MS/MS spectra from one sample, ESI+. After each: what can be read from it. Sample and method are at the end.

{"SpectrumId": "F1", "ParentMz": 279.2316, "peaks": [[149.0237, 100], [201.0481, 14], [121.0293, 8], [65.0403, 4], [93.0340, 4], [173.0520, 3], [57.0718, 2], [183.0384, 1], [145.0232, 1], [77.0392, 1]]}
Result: Tentative composition C18H31O2+. The call may need more than this one scan. Some main peaks are unassigned, so the spectrum may be mixed. Observed at 24.3 min.

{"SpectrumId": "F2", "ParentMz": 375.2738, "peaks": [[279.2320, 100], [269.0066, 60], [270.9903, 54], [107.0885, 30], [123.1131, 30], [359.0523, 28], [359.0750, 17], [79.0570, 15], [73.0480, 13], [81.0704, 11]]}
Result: Tentative composition C20H39O6+. Another ion of the same compound would help confirm this. Some main peaks are unassigned, so the spectrum may be mixed. Observed at 24.3 min.

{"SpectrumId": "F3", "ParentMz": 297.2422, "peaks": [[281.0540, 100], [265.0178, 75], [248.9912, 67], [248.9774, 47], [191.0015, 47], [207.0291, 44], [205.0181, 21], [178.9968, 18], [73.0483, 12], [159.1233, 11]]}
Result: Reads as siloxane background ion. Observed at 24.4 min.

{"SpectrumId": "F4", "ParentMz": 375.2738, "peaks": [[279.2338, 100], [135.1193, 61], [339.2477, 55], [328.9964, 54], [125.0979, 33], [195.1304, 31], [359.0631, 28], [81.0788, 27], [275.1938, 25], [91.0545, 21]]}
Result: Tentative composition C20H39O6+. Another ion of the same compound would help confirm this. Observed at 24.4 min.

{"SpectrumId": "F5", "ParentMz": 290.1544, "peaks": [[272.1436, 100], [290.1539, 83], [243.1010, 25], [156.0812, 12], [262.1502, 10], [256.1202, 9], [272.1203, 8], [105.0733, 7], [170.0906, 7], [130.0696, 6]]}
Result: Mass differences fit H2O to 272.1436. Ranked ion formulas (unconfirmed): C20H20NO+ 0.91. If right, neutral C20H19NO, [M+H]+. If C20H20NO+: fragment formulas: 272.1436 C20H18N+, 156.0812 C11H10N+. Observed at 24.4 min.

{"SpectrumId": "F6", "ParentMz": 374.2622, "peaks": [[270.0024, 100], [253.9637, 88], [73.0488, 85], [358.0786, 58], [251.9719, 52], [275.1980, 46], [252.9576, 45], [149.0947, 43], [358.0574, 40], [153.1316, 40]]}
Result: No confident match or formula. Observed at 24.5 min.

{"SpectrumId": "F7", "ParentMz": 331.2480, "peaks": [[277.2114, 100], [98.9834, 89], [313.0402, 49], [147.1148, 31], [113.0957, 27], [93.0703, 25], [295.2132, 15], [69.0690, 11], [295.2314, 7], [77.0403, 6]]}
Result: Tentative composition C18H35O5+. This scan alone may not settle the call. Observed at 24.5 min.

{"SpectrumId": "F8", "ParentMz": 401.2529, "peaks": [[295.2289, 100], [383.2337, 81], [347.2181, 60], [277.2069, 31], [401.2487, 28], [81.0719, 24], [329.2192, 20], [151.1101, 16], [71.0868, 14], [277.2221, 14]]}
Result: Small ions: 71.0868 C5H11+. Observed at 24.5 min.

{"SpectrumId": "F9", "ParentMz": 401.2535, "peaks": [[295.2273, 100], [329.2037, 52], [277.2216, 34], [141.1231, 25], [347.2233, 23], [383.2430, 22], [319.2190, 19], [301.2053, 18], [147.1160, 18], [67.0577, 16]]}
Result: Mass differences fit H2O to 383.2430, 3 H2O to 347.2233. Observed at 24.5 min.

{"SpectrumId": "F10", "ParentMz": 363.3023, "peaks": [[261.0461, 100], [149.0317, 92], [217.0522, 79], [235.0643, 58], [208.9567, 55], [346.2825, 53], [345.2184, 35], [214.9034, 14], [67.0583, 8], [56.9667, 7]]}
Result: Tentative composition C22H39N2O2+. This scan alone may not settle the call. Some main peaks are unassigned, so the spectrum may be mixed. Observed at 24.6 min.

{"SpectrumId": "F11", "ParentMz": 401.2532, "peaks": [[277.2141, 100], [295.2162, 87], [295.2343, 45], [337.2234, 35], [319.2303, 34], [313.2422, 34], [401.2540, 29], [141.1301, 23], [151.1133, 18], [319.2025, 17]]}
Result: Small ions: 151.1133 C10H15O+. Observed at 24.6 min.

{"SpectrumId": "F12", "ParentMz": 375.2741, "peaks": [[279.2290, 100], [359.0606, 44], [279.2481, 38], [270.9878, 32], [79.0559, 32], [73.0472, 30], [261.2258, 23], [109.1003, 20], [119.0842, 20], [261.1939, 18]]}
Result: Tentative composition C20H39O6+. Another ion of the same compound would help confirm this. Some main peaks are unassigned, so the spectrum may be mixed. Observed at 24.7 min.

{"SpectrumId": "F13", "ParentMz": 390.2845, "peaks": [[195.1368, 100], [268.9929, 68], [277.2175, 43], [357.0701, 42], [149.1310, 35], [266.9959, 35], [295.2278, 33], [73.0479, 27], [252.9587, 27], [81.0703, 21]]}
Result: Tentative composition C20H40NO6+. This scan alone may not settle the call. Some main peaks are unassigned, so the spectrum may be mixed. Observed at 24.7 min.

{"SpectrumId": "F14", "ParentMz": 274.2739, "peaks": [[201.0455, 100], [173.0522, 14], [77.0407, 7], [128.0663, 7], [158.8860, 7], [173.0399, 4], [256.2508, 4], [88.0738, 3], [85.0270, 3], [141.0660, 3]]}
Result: Ion formula C16H36NO2+; adduct and structure open. This scan alone may not settle the call. Some main peaks are unassigned, so the spectrum may be mixed. Observed at 24.7 min.

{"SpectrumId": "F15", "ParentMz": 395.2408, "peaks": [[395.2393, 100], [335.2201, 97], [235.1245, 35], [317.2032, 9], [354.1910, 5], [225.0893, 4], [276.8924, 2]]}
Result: Tentative composition C20H36NaO6+. This scan alone may not settle the call. Observed at 24.7 min.
Fragment ions: 335.2201 C18H32NaO4+ (C2H4O2 lost); 395.2393 C20H36NaO6+ precursor

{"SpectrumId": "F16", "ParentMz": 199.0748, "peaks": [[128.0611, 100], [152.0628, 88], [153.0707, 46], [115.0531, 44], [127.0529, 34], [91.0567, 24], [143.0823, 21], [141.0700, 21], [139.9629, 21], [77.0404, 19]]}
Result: Ion formula C13H11O2+; adduct and structure open. This scan alone may not settle the call. Observed at 25.0 min.

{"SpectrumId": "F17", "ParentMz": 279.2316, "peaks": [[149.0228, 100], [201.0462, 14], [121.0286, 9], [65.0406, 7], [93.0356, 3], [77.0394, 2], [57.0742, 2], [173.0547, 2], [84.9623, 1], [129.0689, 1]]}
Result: Tentative composition C18H31O2+. The call may need more than this one scan. Some main peaks are unassigned, so the spectrum may be mixed. Observed at 25.0 min.

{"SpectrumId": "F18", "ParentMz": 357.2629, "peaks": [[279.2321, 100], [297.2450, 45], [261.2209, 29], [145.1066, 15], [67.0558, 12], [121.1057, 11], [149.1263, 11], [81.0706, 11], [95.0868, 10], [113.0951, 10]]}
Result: Tentative composition C20H37O5+. This scan alone may not settle the call. Observed at 25.0 min.
Fragment ions: 81.0706 C6H9+; 95.0868 C7H11+; 261.2209 C18H29O+ (C2H8O4 lost); 279.2321 C18H31O2+ (C2H6O3 lost); 297.2450 C18H33O3+ (C2H4O2 lost)

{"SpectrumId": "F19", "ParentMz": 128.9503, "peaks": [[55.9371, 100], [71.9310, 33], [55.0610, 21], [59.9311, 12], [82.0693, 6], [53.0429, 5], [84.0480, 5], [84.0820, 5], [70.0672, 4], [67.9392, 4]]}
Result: Reads as inorganic or metal-containing ion. Observed at 25.0 min.

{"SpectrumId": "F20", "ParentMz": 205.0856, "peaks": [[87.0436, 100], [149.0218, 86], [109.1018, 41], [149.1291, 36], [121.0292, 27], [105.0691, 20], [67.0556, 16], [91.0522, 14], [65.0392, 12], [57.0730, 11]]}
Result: Tentative composition C12H13O3+. The call may need more than this one scan. Observed at 25.0 min.

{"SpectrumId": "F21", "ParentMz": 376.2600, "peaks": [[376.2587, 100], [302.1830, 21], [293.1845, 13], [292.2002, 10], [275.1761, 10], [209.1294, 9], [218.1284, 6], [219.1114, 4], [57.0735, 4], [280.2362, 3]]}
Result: Tentative composition C21H34N3O3+. This scan alone may not settle the call. Observed at 25.0 min.

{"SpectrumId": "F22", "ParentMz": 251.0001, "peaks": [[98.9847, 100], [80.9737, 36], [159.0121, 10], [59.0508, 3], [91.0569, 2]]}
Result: Tentative composition C6H14Cl2O4P+. Observed at 25.1 min.

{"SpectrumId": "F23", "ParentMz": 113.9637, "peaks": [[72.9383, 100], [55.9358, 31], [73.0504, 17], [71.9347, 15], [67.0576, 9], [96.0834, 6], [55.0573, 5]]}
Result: Reads as inorganic or metal-containing ion. Observed at 25.1 min.

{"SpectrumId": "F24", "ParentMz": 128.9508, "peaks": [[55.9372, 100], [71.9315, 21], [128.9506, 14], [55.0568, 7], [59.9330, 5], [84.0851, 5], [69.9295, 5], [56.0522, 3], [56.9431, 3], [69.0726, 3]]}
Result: Reads as inorganic or metal-containing ion. Observed at 25.1 min.

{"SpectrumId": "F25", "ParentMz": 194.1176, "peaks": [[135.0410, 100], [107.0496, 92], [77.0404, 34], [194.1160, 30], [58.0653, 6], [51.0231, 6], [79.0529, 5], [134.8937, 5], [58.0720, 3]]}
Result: Ion formula C11H16NO2+; adduct and structure open. This scan alone may not settle the call. Observed at 25.1 min.

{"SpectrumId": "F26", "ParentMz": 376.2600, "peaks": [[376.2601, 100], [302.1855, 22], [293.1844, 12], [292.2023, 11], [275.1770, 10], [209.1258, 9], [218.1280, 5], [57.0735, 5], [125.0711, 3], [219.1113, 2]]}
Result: Tentatively CC(C)(C)C(=O)Nc1cc(NC(=O)C(C)(C)C)cc(NC(=O)C(C)(C)C)c1 (C21H33N3O3, [M+H]+). Class: Benzene and substituted derivatives. Observed at 25.1 min.
Fragment ions: 125.0711 C6H9N2O+; 218.1280 C12H16N3O+; 275.1770 C16H23N2O2+; 292.2023 C16H26N3O2+ (C5H8O lost); 302.1855 C17H24N3O2+ (C4H10O lost); 376.2601 C21H34N3O3+ precursor
Candidates for C21H33N3O3 [M+H]+, with the chance of each: CC(C)(C)C(=O)Nc1cc(NC(=O)C(C)(C)C)cc(NC(=O)C(C)(C)C)c1, p=69%; something else, p=31%

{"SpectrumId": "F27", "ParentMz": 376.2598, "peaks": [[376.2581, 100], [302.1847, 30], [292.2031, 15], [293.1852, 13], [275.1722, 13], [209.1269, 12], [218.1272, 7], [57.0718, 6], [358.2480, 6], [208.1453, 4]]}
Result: Ion formula C21H34N3O3+; adduct and structure open. This scan alone may not settle the call. Observed at 25.1 min.

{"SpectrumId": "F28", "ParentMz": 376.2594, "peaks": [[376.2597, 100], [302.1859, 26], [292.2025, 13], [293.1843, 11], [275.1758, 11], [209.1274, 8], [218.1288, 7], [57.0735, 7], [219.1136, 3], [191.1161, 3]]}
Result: Tentatively CC(C)(C)C(=O)Nc1cc(NC(=O)C(C)(C)C)cc(NC(=O)C(C)(C)C)c1 (C21H33N3O3, [M+H]+). Observed at 25.1 min.
Fragment ions: 218.1288 C12H16N3O+; 219.1136 C12H15N2O2+; 275.1758 C16H23N2O2+; 292.2025 C16H26N3O2+ (C5H8O lost); 302.1859 C17H24N3O2+ (C4H10O lost); 376.2597 C21H34N3O3+ precursor
Candidates for C21H33N3O3 [M+H]+, with the chance of each: CC(C)(C)C(=O)Nc1cc(NC(=O)C(C)(C)C)cc(NC(=O)C(C)(C)C)c1, p=68%; something else, p=32%

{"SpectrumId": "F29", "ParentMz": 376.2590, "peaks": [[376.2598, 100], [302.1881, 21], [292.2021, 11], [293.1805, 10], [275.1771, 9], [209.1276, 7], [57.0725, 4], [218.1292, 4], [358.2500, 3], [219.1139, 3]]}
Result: Likely CC(C)(C)C(=O)Nc1cc(NC(=O)C(C)(C)C)cc(NC(=O)C(C)(C)C)c1 (C21H33N3O3, [M+H]+). Observed at 25.1 min.
Fragment ions: 209.1276 C11H17N2O2+; 218.1292 C12H16N3O+; 219.1139 C12H15N2O2+; 275.1771 C16H23N2O2+ (piece *c1cc(NC(=O)C(C)(C)C)cc(NC(=O)C(C)(C)C)c1); 292.2021 C16H26N3O2+ (piece *Nc1cc(NC(=O)C(C)(C)C)cc(NC(=O)C(C)(C)C)c1); 302.1881 C17H24N3O2+ (C4H10O lost); 358.2500 C21H32N3O2+ (H2O lost); 376.2598 C21H34N3O3+ precursor
Candidates for C21H33N3O3 [M+H]+, with the chance of each: CC(C)(C)C(=O)Nc1cc(NC(=O)C(C)(C)C)cc(NC(=O)C(C)(C)C)c1, p=74%; something else, p=26%

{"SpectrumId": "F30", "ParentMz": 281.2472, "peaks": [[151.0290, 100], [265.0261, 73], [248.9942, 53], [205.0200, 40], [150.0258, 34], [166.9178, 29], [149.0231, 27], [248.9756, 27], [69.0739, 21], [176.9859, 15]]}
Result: Tentative composition C18H33O2+. This scan alone may not settle the call. Some main peaks are unassigned, so the spectrum may be mixed. Observed at 25.2 min.

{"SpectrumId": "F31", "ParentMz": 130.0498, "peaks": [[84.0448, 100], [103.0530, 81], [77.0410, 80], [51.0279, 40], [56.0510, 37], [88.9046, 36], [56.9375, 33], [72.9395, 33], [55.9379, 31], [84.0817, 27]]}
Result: Ion formula C5H8NO3+; adduct and structure open. Observed at 25.2 min.

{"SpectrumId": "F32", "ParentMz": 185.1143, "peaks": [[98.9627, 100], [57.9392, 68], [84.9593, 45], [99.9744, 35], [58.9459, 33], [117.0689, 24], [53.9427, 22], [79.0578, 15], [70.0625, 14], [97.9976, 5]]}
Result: Reads as inorganic or metal-containing ion. Observed at 25.2 min.

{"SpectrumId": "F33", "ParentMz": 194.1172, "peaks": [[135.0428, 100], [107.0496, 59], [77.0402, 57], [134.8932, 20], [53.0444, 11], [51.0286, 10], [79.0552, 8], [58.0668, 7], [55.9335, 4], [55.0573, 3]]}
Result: Ion formula C11H16NO2+; adduct and structure open. This scan alone may not settle the call. Observed at 25.2 min.

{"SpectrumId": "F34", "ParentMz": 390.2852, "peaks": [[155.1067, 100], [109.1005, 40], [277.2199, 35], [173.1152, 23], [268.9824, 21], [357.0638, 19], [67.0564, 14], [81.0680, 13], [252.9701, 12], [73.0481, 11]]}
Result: Unknown. Observed at 25.2 min.

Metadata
Source given for the study: vinegar
MS platform: Agilent 5977B,  TripleTOF5600
Sample metadata: material: commercial vinegar
Project: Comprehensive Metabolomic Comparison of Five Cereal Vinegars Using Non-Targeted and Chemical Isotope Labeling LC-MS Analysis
